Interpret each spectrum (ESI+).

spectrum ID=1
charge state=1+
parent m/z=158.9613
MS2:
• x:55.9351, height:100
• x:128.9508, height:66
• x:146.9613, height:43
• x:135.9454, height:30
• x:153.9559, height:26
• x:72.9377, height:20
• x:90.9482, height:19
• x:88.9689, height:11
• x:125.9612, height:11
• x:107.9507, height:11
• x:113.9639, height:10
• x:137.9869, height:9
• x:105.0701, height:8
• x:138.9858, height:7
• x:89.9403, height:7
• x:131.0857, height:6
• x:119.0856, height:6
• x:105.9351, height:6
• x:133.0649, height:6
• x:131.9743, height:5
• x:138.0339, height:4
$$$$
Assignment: Likely inorganic or metal-containing ion. Elutes at 292 s.

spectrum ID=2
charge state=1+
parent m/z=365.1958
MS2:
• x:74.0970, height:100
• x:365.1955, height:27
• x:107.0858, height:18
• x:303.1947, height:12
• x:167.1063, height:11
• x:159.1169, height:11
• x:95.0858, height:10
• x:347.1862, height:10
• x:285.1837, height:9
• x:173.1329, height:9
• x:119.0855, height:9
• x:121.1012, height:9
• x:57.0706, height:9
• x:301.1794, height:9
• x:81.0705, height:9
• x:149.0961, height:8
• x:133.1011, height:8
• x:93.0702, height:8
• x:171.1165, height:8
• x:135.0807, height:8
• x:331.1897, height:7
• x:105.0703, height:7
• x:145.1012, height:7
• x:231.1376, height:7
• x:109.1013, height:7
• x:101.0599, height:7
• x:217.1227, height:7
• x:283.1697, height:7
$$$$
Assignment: Likely formula C20H28O6 ([M+H]+, ion C20H29O6+). Much of the strong signal is not assigned to this ion. Elutes at 292 s.

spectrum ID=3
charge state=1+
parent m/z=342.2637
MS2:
• x:74.0970, height:100
• x:137.0596, height:28, assignment:C8H9O2+
• x:233.1535, height:20
• x:138.0632, height:17
• x:261.1486, height:13
• x:173.1324, height:11, assignment:C13H17+
• x:207.0648, height:10
• x:299.1637, height:10
• x:57.0706, height:9, assignment:C4H9+
• x:157.1012, height:9, assignment:C12H13+
• x:149.0963, height:9
• x:243.1375, height:9
• x:271.1688, height:9
• x:327.1590, height:8
• x:119.0857, height:8, assignment:C9H11+
• x:107.0859, height:8, assignment:C8H11+
• x:239.1801, height:8, assignment:C18H23+
• x:281.1533, height:7
• x:189.0912, height:7
• x:95.0859, height:7, assignment:C7H11+
• x:219.0656, height:7
• x:159.1167, height:7
• x:183.1173, height:7, assignment:C14H15+
• x:81.0703, height:7, assignment:C6H9+
• x:187.1480, height:7, assignment:C14H19+
• x:105.0701, height:7, assignment:C8H9+
• x:215.1433, height:6
• x:285.1854, height:6
$$$$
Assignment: Best ion formula, uncertain: C19H36NO4+. Elutes at 292 s.

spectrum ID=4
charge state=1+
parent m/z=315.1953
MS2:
• x:315.1942, height:100, assignment:C20H27O3+ precursor
• x:269.1885, height:64
• x:147.0802, height:46
• x:187.1117, height:43, assignment:C13H15O+
• x:271.1676, height:36
• x:74.0969, height:31
• x:95.0859, height:30, assignment:C7H11+
• x:107.0858, height:30, assignment:C8H11+
• x:145.1008, height:30
• x:161.0959, height:29, assignment:C11H13O+
• x:149.0961, height:29
• x:227.1429, height:26, assignment:C16H19O+ (loss of C4H8O2)
• x:109.1015, height:25, assignment:C8H13+
• x:211.1478, height:25, assignment:C16H19+
• x:175.1116, height:24, assignment:C12H15O+
• x:81.0703, height:24, assignment:C6H9+
• x:163.1116, height:23, assignment:C11H15O+
• x:121.1011, height:22
• x:133.1010, height:21
• x:213.1271, height:21, assignment:C15H17O+
• x:119.0855, height:20, assignment:C9H11+
• x:147.1167, height:20
• x:131.0857, height:20
• x:199.1115, height:20, assignment:C14H15O+
• x:197.1315, height:19
• x:157.1010, height:19, assignment:C12H13+
• x:105.0701, height:19, assignment:C8H9+
• x:171.1170, height:19, assignment:C13H15+
$$$$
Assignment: The ion is C20H27O3+. Elutes at 292 s.

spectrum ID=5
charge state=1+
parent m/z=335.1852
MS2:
• x:74.0970, height:100
• x:107.0857, height:39, assignment:C8H11+
• x:95.0859, height:22, assignment:C7H11+
• x:121.1013, height:21
• x:109.1013, height:20, assignment:C8H13+
• x:159.1169, height:20
• x:133.1010, height:18
• x:145.1012, height:17
• x:119.0854, height:17, assignment:C9H11+
• x:289.1785, height:17
• x:271.1684, height:17
• x:171.1164, height:16, assignment:C13H15+
• x:335.1827, height:16, assignment:C19H27O5+ precursor
• x:147.1167, height:16
• x:93.0702, height:16, assignment:C7H9+
• x:175.1114, height:15, assignment:C12H15O+
• x:81.0704, height:15, assignment:C6H9+
• x:149.0960, height:15
• x:135.0804, height:15, assignment:C9H11O+
• x:151.1120, height:15, assignment:C10H15O+
• x:273.1835, height:14
• x:167.1065, height:14, assignment:C10H15O2+
• x:123.1170, height:13, assignment:C9H15+
• x:109.0649, height:13, assignment:C7H9O+
• x:173.1325, height:13, assignment:C13H17+
• x:57.0705, height:13, assignment:C4H9+
• x:105.0702, height:13, assignment:C8H9+
• x:69.0705, height:13, assignment:C5H9+
$$$$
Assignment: The ion is C19H27O5+. Elutes at 292 s.

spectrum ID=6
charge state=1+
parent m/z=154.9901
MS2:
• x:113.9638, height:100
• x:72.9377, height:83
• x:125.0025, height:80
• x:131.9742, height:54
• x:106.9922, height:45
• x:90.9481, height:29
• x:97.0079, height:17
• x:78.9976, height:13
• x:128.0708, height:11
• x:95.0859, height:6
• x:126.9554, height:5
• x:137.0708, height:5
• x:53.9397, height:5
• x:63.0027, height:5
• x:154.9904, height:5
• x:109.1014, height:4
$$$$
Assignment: Probably not a sample metabolite as such: iron adduct ion, FeC4H7N2O+. Elutes at 293 s.

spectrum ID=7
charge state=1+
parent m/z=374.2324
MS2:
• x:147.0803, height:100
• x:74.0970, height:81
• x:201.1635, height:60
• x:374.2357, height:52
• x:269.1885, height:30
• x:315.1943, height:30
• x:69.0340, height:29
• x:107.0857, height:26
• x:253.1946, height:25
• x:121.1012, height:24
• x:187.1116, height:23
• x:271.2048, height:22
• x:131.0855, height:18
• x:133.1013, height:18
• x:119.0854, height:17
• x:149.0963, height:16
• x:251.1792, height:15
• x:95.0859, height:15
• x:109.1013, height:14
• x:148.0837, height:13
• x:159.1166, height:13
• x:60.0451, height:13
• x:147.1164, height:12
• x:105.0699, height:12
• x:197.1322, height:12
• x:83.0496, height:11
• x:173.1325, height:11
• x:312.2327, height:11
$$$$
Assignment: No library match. Tentative formulas, best first: C22H32NO4+ (76% of fragment height). Assuming C22H32NO4+: peaks explained: 312.2327 C21H30NO+, 253.1946 C19H25+, 251.1792 C19H23+, 201.1635 C15H21+, 197.1322 C15H17+, 187.1116 C13H15O+, 173.1325 C13H17+, 119.0854 C9H11+, 109.1013 C8H13+, 107.0857 C8H11+, 105.0699 C8H9+, 95.0859 C7H11+, 83.0496 C5H7O+, 74.0970 C4H12N+, 69.0340 C4H5O+, 60.0451 C2H6NO+. Elutes at 293 s.

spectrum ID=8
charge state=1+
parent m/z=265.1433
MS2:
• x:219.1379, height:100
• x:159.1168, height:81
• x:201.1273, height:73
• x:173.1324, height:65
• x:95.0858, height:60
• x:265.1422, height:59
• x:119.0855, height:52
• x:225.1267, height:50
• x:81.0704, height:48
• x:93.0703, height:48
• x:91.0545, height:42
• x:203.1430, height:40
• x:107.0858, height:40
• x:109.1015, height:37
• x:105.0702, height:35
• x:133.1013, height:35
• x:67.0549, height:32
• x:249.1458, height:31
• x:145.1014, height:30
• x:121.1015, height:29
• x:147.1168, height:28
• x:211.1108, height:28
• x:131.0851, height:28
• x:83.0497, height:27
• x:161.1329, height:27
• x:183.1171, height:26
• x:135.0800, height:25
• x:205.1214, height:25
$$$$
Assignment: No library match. Formula: undetermined. Mass differences fit CH2O2 to 219.1379, CH2O2 + H2O to 201.1273, C6H10O4 to 119.0855. Small ions: 173.1324 C13H17+, 161.1329 C12H17+, 119.0855 C9H11+, 109.1015 C8H13+, 107.0858 C8H11+, 105.0702 C8H9+, 95.0858 C7H11+, 93.0703 C7H9+, 91.0545 C7H7+, 83.0497 C5H7O+, 81.0704 C6H9+. Often a marker: 91.0545 (benzyl or tropylium); isomers are possible. Elutes at 293 s.

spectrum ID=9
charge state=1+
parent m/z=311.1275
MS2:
• x:311.1275, height:100, assignment:C19H19O4+ precursor
• x:281.0807, height:50, assignment:C17H13O4+ (loss of C2H6)
• x:296.1038, height:19
• x:74.0971, height:14
• x:267.1730, height:11
• x:282.0850, height:9
• x:267.1025, height:8, assignment:C17H15O3+ (loss of C2H4O)
• x:137.0594, height:8, assignment:C8H9O2+
• x:225.1277, height:7, assignment:C16H17O+ (loss of C3H2O3)
• x:295.0962, height:6, assignment:C18H15O4+ (loss of CH4)
• x:211.1121, height:5, assignment:C15H15O+
• x:145.0649, height:4, assignment:C10H9O+
• x:81.0706, height:4, assignment:C6H9+
• x:297.1075, height:4
• x:107.0856, height:4, assignment:C8H11+
• x:147.0808, height:4
• x:185.0957, height:4, assignment:C13H13O+
• x:119.0860, height:4, assignment:C9H11+
• x:121.0288, height:4, assignment:C7H5O2+
• x:279.1014, height:4, assignment:C18H15O3+ (loss of CH4O)
• x:267.1378, height:3, assignment:C18H19O2+ (loss of CO2)
• x:107.0497, height:3, assignment:C7H7O+
• x:95.0859, height:3, assignment:C7H11+
• x:145.1011, height:3
• x:93.0702, height:3, assignment:C7H9+
• x:109.1014, height:3, assignment:C8H13+
• x:161.0958, height:3, assignment:C11H13O+
• x:121.1012, height:3
$$$$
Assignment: Likely formula C19H18O4 ([M+H]+, ion C19H19O4+). Elutes at 294 s.

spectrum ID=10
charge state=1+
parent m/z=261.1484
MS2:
• x:243.1009, height:100
• x:187.0751, height:84, assignment:C12H11O2+ (loss of C4H10O)
• x:261.1472, height:54, assignment:C16H21O3+ precursor
• x:197.0960, height:52, assignment:C14H13O+ (loss of C2H8O2)
• x:171.1168, height:48, assignment:C13H15+ (loss of C3H6O3)
• x:217.1224, height:44, assignment:C14H17O2+ (loss of C2H4O)
• x:217.1588, height:41, assignment:C15H21O+ (loss of CO2)
• x:215.1430, height:39, assignment:C15H19O+ (loss of CH2O2)
• x:119.0858, height:34, assignment:C9H11+
• x:95.0859, height:31, assignment:C7H11+
• x:81.0705, height:31, assignment:C6H9+
• x:145.1009, height:31
• x:159.1168, height:31
• x:173.1326, height:31, assignment:C13H17+ (loss of C3H4O3)
• x:243.1372, height:30
• x:107.0859, height:29, assignment:C8H11+
• x:133.1012, height:27
• x:121.1014, height:26
• x:109.1015, height:26, assignment:C8H13+
• x:105.0700, height:24, assignment:C8H9+
• x:244.1042, height:23
• x:131.0856, height:22
• x:143.0853, height:22, assignment:C11H11+
• x:109.0651, height:21, assignment:C7H9O+
• x:215.1075, height:20, assignment:C14H15O2+ (loss of C2H6O)
• x:93.0704, height:19, assignment:C7H9+
• x:199.1481, height:19, assignment:C15H19+ (loss of CH2O3)
• x:157.1009, height:18, assignment:C12H13+
$$$$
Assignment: The ion is C16H21O3+. Elutes at 294 s.

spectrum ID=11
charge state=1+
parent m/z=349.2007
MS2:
• x:74.0970, height:100
• x:285.1837, height:50
• x:107.0858, height:40, assignment:C8H11+
• x:349.2023, height:32, assignment:C20H29O5+ precursor
• x:121.1013, height:31
• x:95.0859, height:28, assignment:C7H11+
• x:331.1895, height:27
• x:119.0856, height:27, assignment:C9H11+
• x:81.0704, height:25, assignment:C6H9+
• x:159.1166, height:25
• x:267.1732, height:25
• x:145.1011, height:24
• x:109.1013, height:23, assignment:C8H13+
• x:93.0703, height:22, assignment:C7H9+
• x:105.0703, height:22, assignment:C8H9+
• x:227.1428, height:22, assignment:C16H19O+
• x:147.1166, height:22
• x:303.1946, height:21
• x:133.1011, height:21
• x:271.1679, height:21
• x:189.1114, height:20
• x:135.0803, height:20, assignment:C9H11O+
• x:171.1167, height:19, assignment:C13H15+
• x:149.0963, height:19
• x:173.1321, height:18, assignment:C13H17+
• x:257.1890, height:18
• x:157.1010, height:18, assignment:C12H13+
• x:161.0961, height:18, assignment:C11H13O+
$$$$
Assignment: Likely formula C20H28O5 ([M+H]+, ion C20H29O5+). Elutes at 295 s.

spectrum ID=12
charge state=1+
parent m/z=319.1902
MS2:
• x:74.0970, height:100
• x:107.0857, height:70, assignment:C8H11+
• x:173.1324, height:58, assignment:C13H17+
• x:171.1168, height:58, assignment:C13H15+
• x:119.0857, height:57, assignment:C9H11+
• x:121.1012, height:55
• x:319.1896, height:52, assignment:C19H27O4+ precursor
• x:95.0860, height:50, assignment:C7H11+
• x:93.0702, height:47, assignment:C7H9+
• x:145.1012, height:47
• x:201.1275, height:45, assignment:C14H17O+
• x:109.1015, height:45, assignment:C8H13+
• x:120.0558, height:43
• x:81.0704, height:42, assignment:C6H9+
• x:301.1794, height:41, assignment:C19H25O3+ (loss of H2O)
• x:247.1327, height:41, assignment:C15H19O3+ (loss of C4H8O)
• x:229.1224, height:41, assignment:C15H17O2+ (loss of C4H10O2)
• x:133.1011, height:40
• x:159.1170, height:39
• x:147.1169, height:38
• x:275.1273, height:36, assignment:C16H19O4+ (loss of C3H8)
• x:273.1844, height:34, assignment:C18H25O2+ (loss of CH2O2)
• x:157.1014, height:34, assignment:C12H13+
• x:183.1167, height:33, assignment:C14H15+
• x:135.0803, height:32, assignment:C9H11O+
• x:105.0700, height:32, assignment:C8H9+
• x:255.1736, height:32
• x:275.1640, height:32, assignment:C17H23O3+ (loss of C2H4O)
$$$$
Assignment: The ion is C19H27O4+. Elutes at 295 s.

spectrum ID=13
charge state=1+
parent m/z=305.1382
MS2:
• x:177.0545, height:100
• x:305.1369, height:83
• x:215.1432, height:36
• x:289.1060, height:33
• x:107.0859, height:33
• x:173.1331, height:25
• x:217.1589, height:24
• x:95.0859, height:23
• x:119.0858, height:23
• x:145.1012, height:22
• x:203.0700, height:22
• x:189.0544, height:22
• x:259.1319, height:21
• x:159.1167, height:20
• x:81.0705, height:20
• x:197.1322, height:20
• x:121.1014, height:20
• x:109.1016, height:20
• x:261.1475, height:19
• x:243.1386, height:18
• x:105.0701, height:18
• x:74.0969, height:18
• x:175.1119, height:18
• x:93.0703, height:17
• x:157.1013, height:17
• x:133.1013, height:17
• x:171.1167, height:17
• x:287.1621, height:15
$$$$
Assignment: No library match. Formula: undetermined. Small ions: 173.1331 C13H17+, 171.1167 C13H15+, 157.1013 C12H13+, 119.0858 C9H11+, 109.1016 C8H13+, 107.0859 C8H11+, 105.0701 C8H9+, 95.0859 C7H11+, 93.0703 C7H9+, 81.0705 C6H9+, 74.0969 C4H12N+. Elutes at 296 s.

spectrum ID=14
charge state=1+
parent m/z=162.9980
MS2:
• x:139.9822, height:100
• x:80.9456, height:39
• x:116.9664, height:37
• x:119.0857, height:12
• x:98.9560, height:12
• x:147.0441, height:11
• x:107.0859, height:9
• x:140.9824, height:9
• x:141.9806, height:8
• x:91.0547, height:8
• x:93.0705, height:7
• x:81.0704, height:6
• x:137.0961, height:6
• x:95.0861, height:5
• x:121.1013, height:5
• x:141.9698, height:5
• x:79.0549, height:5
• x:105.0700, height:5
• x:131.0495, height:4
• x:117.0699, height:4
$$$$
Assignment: Likely inorganic or metal-containing ion. A better scan would help confirm this. Elutes at 297 s.

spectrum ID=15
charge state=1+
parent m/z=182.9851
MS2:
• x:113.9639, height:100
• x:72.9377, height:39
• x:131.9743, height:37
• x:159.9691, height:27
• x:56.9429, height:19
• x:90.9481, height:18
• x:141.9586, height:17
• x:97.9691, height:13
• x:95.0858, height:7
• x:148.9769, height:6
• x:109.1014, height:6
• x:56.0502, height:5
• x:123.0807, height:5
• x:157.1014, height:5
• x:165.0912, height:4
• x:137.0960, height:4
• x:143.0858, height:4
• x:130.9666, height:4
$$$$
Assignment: Likely inorganic or metal-containing ion. Elutes at 297 s.

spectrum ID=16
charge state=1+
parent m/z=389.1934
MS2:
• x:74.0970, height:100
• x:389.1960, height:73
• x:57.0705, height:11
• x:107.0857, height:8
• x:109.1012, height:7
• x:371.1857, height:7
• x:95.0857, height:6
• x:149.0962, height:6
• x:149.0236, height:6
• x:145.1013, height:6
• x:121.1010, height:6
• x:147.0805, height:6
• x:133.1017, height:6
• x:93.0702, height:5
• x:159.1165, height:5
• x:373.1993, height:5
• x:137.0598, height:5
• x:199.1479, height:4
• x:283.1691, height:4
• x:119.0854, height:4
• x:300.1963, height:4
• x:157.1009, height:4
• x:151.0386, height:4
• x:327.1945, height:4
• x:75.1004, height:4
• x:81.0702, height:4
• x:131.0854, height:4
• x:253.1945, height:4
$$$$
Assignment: Likely formula C20H30O6 ([M+Na]+, ion C20H30NaO6+). Much of the strong signal is not assigned to this ion. Elutes at 297 s.

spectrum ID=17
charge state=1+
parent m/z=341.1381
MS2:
• x:137.0596, height:100, assignment:C8H9O2+
• x:291.1013, height:61, assignment:C19H15O3+ (loss of CH6O2)
• x:271.0957, height:46
• x:270.0884, height:38, assignment:C16H14O4+•
• x:187.0753, height:37, assignment:C12H11O2+
• x:263.1064, height:25, assignment:C18H15O2+ (loss of C2H6O3)
• x:323.1273, height:21, assignment:C20H19O4+ (loss of H2O)
• x:175.0752, height:20, assignment:C11H11O2+
• x:239.0702, height:19, assignment:C15H11O3+
• x:292.1059, height:18
• x:189.0910, height:16, assignment:C12H13O2+
• x:211.0753, height:16, assignment:C14H11O2+
• x:325.0702, height:16
• x:283.0959, height:15
• x:74.0970, height:14
• x:279.1013, height:14, assignment:C18H15O3+ (loss of C2H6O2)
• x:217.0855, height:14, assignment:C13H13O3+
• x:276.0780, height:13, assignment:C18H12O3+•
• x:248.0827, height:13, assignment:C17H12O2+•
• x:231.0805, height:12, assignment:C17H11O+
• x:240.0770, height:11
• x:256.0723, height:11
• x:308.1039, height:11, assignment:C19H16O4+•
• x:255.0650, height:11, assignment:C15H11O4+ (loss of C5H10O)
• x:341.1363, height:10, assignment:C20H21O5+ precursor
• x:138.0632, height:9
• x:296.1038, height:8
• x:272.0992, height:8
$$$$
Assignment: Likely pinoresinol, COc1cc(C2OCC3C(c4ccc(O)c(OC)c4)OCC23)ccc1O (C20H22O6, [M+H-H2O]+). Likely class: Furanoid lignans. Elutes at 297 s.
Structure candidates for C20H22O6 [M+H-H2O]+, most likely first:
  pinoresinol, COc1cc(C2OCC3C(c4ccc(O)c(OC)c4)OCC23)ccc1O 70%
  COc1cc(C2c3cc(O)c(OC)cc3CC3C(O)OCC23)ccc1O 7%
  COc1ccc(C2OCC3C(c4ccc(O)c(OC)c4)OCC23)cc1O 5%
  COc1cc(C2c3cc(O)c(OC)cc3C(O)C3COCC23)ccc1O 4%
  COc1ccc(C2OCC3C(c4ccc(OC)c(O)c4)OCC23)cc1O 3%
  other 11%

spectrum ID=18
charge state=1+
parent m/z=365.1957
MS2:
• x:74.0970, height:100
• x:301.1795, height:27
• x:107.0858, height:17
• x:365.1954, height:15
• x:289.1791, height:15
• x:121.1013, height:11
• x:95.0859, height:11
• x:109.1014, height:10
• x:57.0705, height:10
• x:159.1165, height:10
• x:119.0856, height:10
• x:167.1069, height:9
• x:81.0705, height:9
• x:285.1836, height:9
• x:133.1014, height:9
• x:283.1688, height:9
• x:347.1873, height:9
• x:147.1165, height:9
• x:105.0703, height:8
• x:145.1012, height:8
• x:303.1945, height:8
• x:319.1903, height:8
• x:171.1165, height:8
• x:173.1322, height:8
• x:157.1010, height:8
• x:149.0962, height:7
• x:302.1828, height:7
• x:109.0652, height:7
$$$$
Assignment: Likely formula C20H28O6 ([M+H]+, ion C20H29O6+). Elutes at 297 s.

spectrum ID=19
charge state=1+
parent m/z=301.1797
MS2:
• x:120.0558, height:100
• x:301.1789, height:54, assignment:C19H25O3+ precursor
• x:133.1013, height:49
• x:161.0962, height:40, assignment:C11H13O+
• x:285.1839, height:39
• x:286.1545, height:36
• x:107.0859, height:35, assignment:C8H11+
• x:95.0859, height:35, assignment:C7H11+
• x:173.1325, height:34, assignment:C13H17+
• x:109.1015, height:33, assignment:C8H13+
• x:131.0856, height:32
• x:121.1015, height:31
• x:81.0704, height:31, assignment:C6H9+
• x:119.0857, height:29, assignment:C9H11+
• x:145.1012, height:29
• x:283.1682, height:28
• x:147.1169, height:27
• x:255.1733, height:27
• x:159.1167, height:27
• x:93.0703, height:26, assignment:C7H9+
• x:199.1113, height:25, assignment:C14H15O+
• x:171.1165, height:25, assignment:C13H15+
• x:257.1528, height:24
• x:105.0702, height:24, assignment:C8H9+
• x:187.1115, height:24, assignment:C13H15O+
• x:157.1014, height:23, assignment:C12H13+
• x:227.1065, height:23, assignment:C15H15O2+ (loss of C4H10O)
• x:135.0806, height:22, assignment:C9H11O+
$$$$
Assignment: The ion is C19H25O3+. Elutes at 298 s.

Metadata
Source given for the study: environmental samples
MS platform: Q Exactive HF
Preparation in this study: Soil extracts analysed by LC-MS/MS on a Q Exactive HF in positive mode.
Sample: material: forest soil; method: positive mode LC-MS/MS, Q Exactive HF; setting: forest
Title: Tuebingen Forest Soil Meta-Metabolome
Keywords: Soil, Meta-Metabolome
